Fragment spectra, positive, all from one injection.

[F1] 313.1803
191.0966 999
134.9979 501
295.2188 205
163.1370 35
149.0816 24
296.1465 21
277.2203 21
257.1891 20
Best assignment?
Composition C20H25O3+; not identified further. A better scan would help confirm this. Some main peaks are unassigned, so the spectrum may be mixed. tR 813 s.

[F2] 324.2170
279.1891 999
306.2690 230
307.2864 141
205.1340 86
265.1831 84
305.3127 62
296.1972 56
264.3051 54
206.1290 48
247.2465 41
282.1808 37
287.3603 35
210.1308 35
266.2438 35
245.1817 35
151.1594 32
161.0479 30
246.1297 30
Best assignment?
Tentative composition C18H30NO4+. Some main peaks are unassigned, so the spectrum may be mixed. tR 815 s.

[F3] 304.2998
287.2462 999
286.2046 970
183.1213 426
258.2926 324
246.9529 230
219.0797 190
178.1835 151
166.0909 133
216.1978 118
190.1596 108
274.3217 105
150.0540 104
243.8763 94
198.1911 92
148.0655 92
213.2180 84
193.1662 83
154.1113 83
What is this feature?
Tentative composition C21H38N+. Some main peaks are unassigned, so the spectrum may be mixed. tR 817 s.

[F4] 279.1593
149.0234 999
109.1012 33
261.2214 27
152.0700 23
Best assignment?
[M+H]+ of C16H22O4; a weak lead is Dibutyl phthalate, CCCCOC(=O)c1ccccc1C(=O)OCCCC or something close to it. Likely class: Benzene and substituted derivatives. Confidence 0.51. tR 818 s.
Structure candidates for C16H22O4 [M+H]+, most likely first: 0.51 Dibutyl phthalate, CCCCOC(=O)c1ccccc1C(=O)OCCCC; 0.07 Diisobutyl phthalate, CC(C)COC(=O)c1ccccc1C(=O)OCC(C)C; 0.05 MEHP, CCCCC(CC)COC(=O)c1ccccc1C(=O)O; 0.37 something else
Assigned peaks: 149.0234 C8H5O3+ (loss of C8H18O)

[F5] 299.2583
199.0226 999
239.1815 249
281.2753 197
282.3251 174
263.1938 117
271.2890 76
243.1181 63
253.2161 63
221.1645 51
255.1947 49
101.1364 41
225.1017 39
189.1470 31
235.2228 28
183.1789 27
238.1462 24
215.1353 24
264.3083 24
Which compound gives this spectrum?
Tentative composition C18H35O3+. Some main peaks are unassigned, so the spectrum may be mixed. tR 826 s.

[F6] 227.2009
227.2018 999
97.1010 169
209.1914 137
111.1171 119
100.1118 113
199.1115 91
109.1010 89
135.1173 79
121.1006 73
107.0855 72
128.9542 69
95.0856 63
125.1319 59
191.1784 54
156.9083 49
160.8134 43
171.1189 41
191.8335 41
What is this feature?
Composition C14H27O2+; not identified further. This ion alone may not settle the call. tR 833 s.

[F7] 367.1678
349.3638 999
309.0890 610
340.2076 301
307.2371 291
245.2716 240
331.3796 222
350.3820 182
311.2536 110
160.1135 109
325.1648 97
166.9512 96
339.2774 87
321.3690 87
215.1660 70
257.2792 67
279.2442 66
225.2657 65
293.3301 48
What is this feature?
Tentative composition C24H24NaO2+. This ion alone may not settle the call. Some main peaks are unassigned, so the spectrum may be mixed. tR 841 s.

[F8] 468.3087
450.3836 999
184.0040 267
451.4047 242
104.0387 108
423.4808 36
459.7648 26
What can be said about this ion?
Tentative composition C22H47NO7P+. Some main peaks are unassigned, so the spectrum may be mixed. tR 843 s.

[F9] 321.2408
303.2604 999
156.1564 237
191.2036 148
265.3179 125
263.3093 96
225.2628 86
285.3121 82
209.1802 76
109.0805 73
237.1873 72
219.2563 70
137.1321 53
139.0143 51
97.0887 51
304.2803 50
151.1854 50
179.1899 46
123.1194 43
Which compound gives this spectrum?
Tentative composition C18H34NaO3+. This ion alone may not settle the call. Some main peaks are unassigned, so the spectrum may be mixed. tR 844 s.

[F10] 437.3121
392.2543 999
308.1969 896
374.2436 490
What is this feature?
Tentative composition C23H41N4O4+. Confidence 0.54. tR 847 s.
Assigned peaks: 308.1969 C16H26N3O3+ (loss of C7H15NO); 374.2436 C21H32N3O3+ (loss of C2H9NO); 392.2543 C21H34N3O4+ (loss of C2H7N)

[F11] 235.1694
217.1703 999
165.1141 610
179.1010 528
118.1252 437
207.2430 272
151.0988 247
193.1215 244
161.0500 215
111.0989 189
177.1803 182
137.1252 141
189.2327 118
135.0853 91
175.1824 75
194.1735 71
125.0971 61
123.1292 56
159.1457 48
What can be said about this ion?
Composition C15H23O2+; not identified further. A better scan would help confirm this. Some main peaks are unassigned, so the spectrum may be mixed. tR 849 s.

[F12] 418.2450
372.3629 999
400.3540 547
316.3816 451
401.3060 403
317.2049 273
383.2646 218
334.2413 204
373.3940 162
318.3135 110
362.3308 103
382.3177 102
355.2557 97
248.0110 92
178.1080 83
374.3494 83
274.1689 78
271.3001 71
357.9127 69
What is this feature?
Composition C21H32N5O4+; not identified further. A better scan would help confirm this. Some main peaks are unassigned, so the spectrum may be mixed. tR 851 s.

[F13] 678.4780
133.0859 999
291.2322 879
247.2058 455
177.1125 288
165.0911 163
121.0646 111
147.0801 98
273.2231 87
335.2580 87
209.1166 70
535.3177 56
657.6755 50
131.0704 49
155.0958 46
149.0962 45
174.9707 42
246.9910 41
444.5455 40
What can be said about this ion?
[M+NH4]+ of C35H64O11; a weak lead is CCCCCCCCCc1ccc(OCCOCCOCCOCCOCCOCCOCCOCCOCCOCCO)cc1 or something close to it. Confidence 0.52. tR 851 s.
Structure candidates for C35H64O11 [M+NH4]+, most likely first: 0.34 CCCCCCCCCc1ccc(OCCOCCOCCOCCOCCOCCOCCOCCOCCOCCO)cc1; 0.06 CC(C)CC(C)CC(C)c1ccc(OCCOCCOCCOCCOCCOCCOCCOCCOCCOCCO)cc1; 0.06 CCC(C)CCC(CC)c1ccc(OCCOCCOCCOCCOCCOCCOCCOCCOCCOCCO)cc1; 0.04 CCCCCCC(C)(C)c1ccc(OCCOCCOCCOCCOCCOCCOCCOCCOCCOCCO)cc1; 0.03 CC(C)CCCCCCc1ccc(OCCOCCOCCOCCOCCOCCOCCOCCOCCOCCO)cc1; 0.47 something else
Assigned peaks: 121.0646 C8H9O+; 131.0704 C6H11O3+; 133.0859 C6H13O3+; 147.0801 C10H11O+; 149.0962 C10H13O+; 165.0911 C10H13O2+; 177.1125 C8H17O4+; 209.1166 C12H17O3+; 247.2058 C17H27O+; 291.2322 C19H31O2+; 335.2580 C21H35O3+

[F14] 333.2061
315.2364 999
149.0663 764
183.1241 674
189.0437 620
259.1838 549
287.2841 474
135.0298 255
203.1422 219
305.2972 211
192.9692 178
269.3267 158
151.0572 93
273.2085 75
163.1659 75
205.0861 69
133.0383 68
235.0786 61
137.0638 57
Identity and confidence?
Tentative composition C20H29O4+. A better scan would help confirm this. Some main peaks are unassigned, so the spectrum may be mixed. tR 858 s.

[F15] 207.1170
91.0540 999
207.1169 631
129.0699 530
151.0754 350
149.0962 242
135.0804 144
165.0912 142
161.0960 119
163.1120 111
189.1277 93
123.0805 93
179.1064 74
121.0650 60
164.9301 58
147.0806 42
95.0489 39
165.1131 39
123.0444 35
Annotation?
Tentative composition C16H15+. Confidence 0.51. tR 858 s.
Assigned peaks: 91.0540 C7H7+ (loss of C9H8); 129.0699 C10H9+ (loss of C6H6); 207.1169 C16H15+ precursor

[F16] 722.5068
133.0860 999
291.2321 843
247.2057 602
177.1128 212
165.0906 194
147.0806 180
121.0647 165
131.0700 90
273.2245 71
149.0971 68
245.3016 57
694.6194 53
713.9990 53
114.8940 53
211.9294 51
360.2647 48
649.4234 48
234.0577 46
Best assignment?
[M+NH4]+ of C37H68O12; a weak lead is CCCCCCCCCc1ccc(OCCOCCOCCOCCOCCOCCOCCOCCOCCOCCOCCO)cc1 or something close to it. Confidence 0.52. tR 860 s.
Structure candidates for C37H68O12 [M+NH4]+, most likely first: 0.39 CCCCCCCCCc1ccc(OCCOCCOCCOCCOCCOCCOCCOCCOCCOCCOCCO)cc1; 0.05 CCCCCCC(C)(C)c1ccc(OCCOCCOCCOCCOCCOCCOCCOCCOCCOCCOCCO)cc1; 0.05 CCC(C)CCC(CC)c1ccc(OCCOCCOCCOCCOCCOCCOCCOCCOCCOCCOCCO)cc1; 0.04 CCCCCC(C)(CC)c1ccc(OCCOCCOCCOCCOCCOCCOCCOCCOCCOCCOCCO)cc1; 0.47 something else
Assigned peaks: 121.0647 C8H9O+; 131.0700 C6H11O3+; 133.0860 C6H13O3+; 147.0806 C10H11O+; 149.0971 C10H13O+; 165.0906 C10H13O2+; 177.1128 C8H17O4+; 247.2057 C17H27O+; 291.2321 C19H31O2+

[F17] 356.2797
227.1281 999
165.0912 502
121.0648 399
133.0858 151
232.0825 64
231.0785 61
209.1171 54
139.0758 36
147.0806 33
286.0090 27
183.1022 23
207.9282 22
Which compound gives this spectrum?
Tentatively CC(C)(C)CC(C)(C)c1ccc(OCCOCCOCCO)cc1 (C20H34O4, [M+NH4]+). Confidence 0.65. tR 871 s.
Structure candidates for C20H34O4 [M+NH4]+, most likely first: 0.65 CC(C)(C)CC(C)(C)c1ccc(OCCOCCOCCO)cc1; 0.06 CCCCCC(C)(C)c1ccc(OCCOCCOCCO)cc1; 0.29 something else
Assigned peaks: 121.0648 C8H9O+; 165.0912 C10H13O2+ (loss of C10H25NO2); 227.1281 C12H19O4+ (loss of C8H19N)

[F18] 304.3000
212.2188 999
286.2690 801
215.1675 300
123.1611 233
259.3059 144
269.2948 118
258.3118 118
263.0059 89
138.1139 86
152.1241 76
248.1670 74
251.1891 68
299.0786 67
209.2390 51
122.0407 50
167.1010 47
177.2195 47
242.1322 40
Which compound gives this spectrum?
Tentative composition C21H38N+. Some main peaks are unassigned, so the spectrum may be mixed. tR 874 s.

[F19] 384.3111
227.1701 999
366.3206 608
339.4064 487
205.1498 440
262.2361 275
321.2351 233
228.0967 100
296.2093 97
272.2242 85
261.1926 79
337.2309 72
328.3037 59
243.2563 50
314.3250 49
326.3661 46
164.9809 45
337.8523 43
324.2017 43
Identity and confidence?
Composition C22H42NO4+; not identified further. A better scan would help confirm this. Some main peaks are unassigned, so the spectrum may be mixed. tR 878 s.

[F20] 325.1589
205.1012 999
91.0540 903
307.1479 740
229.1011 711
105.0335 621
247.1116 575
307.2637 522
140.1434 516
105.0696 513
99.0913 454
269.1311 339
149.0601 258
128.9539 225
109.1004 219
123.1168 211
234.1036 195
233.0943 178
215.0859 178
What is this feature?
Tentative composition C24H21O+. Confidence 0.78. tR 878 s.
Assigned peaks: 91.0540 C7H7+; 105.0335 C7H5O+; 105.0696 C8H9+; 109.1004 C8H13+; 205.1012 C16H13+ (loss of C8H8O); 215.0859 C17H11+ (loss of C7H10O); 229.1011 C18H13+ (loss of C6H8O); 234.1036 C17H14O+•; 247.1116 C18H15O+ (loss of C6H6); 307.1479 C24H19+ (loss of H2O)

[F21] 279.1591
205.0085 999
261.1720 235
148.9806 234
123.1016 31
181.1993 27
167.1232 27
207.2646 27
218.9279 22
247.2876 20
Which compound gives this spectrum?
Composition C16H23O4+; not identified further. A better scan would help confirm this. Some main peaks are unassigned, so the spectrum may be mixed. tR 881 s.

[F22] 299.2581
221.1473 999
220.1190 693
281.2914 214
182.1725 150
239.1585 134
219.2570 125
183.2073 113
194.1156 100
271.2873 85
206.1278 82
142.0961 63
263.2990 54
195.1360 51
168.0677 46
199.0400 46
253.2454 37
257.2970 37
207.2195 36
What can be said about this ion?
Tentative composition C18H35O3+. Some main peaks are unassigned, so the spectrum may be mixed. tR 884 s.

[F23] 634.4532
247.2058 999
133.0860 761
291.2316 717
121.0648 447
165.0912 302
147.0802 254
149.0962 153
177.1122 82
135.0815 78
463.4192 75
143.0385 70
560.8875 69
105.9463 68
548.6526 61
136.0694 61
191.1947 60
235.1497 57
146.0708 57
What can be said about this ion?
Tentatively Nonoxynol-9, CCCCCCCCCc1ccc(OCCOCCOCCOCCOCCOCCOCCOCCOCCO)cc1 (C33H60O10, [M+NH4]+). Likely class: Phenol ethers. Confidence 0.64. tR 885 s.
Structure candidates for C33H60O10 [M+NH4]+, most likely first: 0.64 Nonoxynol-9, CCCCCCCCCc1ccc(OCCOCCOCCOCCOCCOCCOCCOCCOCCO)cc1; 0.06 CCC(C)CC(C)(CC)c1ccc(OCCOCCOCCOCCOCCOCCOCCOCCOCCO)cc1; 0.05 CCC(C)CCC(CC)c1ccc(OCCOCCOCCOCCOCCOCCOCCOCCOCCO)cc1; 0.04 CCCCCCC(C)(C)c1ccc(OCCOCCOCCOCCOCCOCCOCCOCCOCCO)cc1; 0.21 something else
Assigned peaks: 121.0648 C8H9O+; 133.0860 C6H13O3+; 147.0802 C10H11O+; 149.0962 C10H13O+; 165.0912 C10H13O2+; 177.1122 C8H17O4+; 247.2058 C17H27O+; 291.2316 C19H31O2+

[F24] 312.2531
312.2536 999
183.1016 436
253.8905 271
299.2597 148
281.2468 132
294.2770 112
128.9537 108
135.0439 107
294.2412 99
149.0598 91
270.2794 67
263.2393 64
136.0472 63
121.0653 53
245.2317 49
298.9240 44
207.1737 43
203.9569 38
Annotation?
Composition C18H34NO3+; not identified further. A better scan would help confirm this. tR 887 s.

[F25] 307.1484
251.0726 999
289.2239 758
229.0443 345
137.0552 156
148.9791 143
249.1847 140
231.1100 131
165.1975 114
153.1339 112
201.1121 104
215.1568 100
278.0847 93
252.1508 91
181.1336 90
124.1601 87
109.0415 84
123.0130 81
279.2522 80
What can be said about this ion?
Tentative composition C24H19+. A better scan would help confirm this. Some main peaks are unassigned, so the spectrum may be mixed. tR 892 s.

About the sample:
Organism: Homo sapiens
Instrument: LTQ Orbitrap Velos
Preparation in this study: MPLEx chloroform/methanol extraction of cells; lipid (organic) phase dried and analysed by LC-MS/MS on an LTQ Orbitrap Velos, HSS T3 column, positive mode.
This injection: time: 24 h; treatment: icMERS-CoV infection; method: lipidomics LC-MS/MS, positive mode, HSS T3, LTQ Orbitrap Velos; material: primary lung fibroblasts
Project: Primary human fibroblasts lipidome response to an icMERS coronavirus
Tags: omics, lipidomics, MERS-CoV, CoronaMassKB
